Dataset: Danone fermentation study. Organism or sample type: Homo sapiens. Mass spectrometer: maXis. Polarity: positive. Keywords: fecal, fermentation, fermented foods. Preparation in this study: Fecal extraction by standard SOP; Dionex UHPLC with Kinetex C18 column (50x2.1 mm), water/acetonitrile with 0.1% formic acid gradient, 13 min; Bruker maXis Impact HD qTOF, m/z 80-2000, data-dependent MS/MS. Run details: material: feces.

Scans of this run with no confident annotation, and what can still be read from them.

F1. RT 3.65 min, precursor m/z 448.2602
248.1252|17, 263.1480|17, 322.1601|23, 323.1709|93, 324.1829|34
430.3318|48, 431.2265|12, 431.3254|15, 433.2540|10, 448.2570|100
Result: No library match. No formula scored well.

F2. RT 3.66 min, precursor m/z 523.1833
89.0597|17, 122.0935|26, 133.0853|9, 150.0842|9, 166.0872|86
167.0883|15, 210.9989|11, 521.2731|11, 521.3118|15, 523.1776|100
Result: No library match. No formula scored well. Fragments with one fitting formula: 89.0597 C4H9O2+.

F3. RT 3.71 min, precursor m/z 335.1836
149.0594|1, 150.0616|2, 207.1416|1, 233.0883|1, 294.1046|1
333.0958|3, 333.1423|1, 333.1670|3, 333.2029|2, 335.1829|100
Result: Tentative composition C17H28NaO5+. This ion alone may not settle the call.
